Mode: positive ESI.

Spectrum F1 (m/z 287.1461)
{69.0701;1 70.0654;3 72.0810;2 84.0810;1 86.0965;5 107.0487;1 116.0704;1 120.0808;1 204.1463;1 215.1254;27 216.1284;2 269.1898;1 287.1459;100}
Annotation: By mass alone: 116.0704 C5H10NO2+, 86.0965 C5H12N+, 72.0810 C4H10N+, 70.0654 C4H8N+. Possible markers: 86.0965 (leucine or isoleucine immonium). No formula scored well. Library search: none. Eluted at 2.5 min.

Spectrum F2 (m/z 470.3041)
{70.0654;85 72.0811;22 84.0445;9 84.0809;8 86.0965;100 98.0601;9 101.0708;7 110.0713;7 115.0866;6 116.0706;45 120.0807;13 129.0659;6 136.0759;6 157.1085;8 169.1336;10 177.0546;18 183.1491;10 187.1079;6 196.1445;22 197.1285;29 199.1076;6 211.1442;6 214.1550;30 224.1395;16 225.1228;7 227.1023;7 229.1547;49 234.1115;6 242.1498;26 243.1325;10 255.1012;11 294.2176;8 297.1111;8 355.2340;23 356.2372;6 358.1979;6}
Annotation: By mass alone: 116.0706 C5H10NO2+, 115.0866 C5H11N2O+, 101.0708 C4H9N2O+, 86.0965 C5H12N+, 84.0809 C5H10N+, 84.0445 C4H6NO+, 72.0811 C4H10N+, 70.0654 C4H8N+. Possible markers: 86.0965 (leucine or isoleucine immonium), 70.0654 (proline immonium). No formula scored well. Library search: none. Eluted at 2.5 min.

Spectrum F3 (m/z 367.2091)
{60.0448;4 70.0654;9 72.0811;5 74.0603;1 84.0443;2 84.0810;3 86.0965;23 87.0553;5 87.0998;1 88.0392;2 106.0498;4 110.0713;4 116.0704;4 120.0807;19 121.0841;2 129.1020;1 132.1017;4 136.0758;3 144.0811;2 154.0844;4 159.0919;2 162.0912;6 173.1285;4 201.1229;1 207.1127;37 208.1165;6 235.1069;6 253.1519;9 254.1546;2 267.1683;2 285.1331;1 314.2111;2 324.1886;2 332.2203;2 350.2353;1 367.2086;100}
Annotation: By mass alone: 116.0704 C5H10NO2+, 106.0498 C3H8NO3+, 87.0553 C3H7N2O+, 86.0965 C5H12N+, 84.0810 C5H10N+, 72.0811 C4H10N+, 70.0654 C4H8N+, 60.0448 C2H6NO+. Possible markers: 86.0965 (leucine or isoleucine immonium), 70.0654 (proline immonium). No formula scored well. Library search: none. Eluted at 2.5 min.

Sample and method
Organism: Mus musculus
Acquired on: Q Exactive
Preparation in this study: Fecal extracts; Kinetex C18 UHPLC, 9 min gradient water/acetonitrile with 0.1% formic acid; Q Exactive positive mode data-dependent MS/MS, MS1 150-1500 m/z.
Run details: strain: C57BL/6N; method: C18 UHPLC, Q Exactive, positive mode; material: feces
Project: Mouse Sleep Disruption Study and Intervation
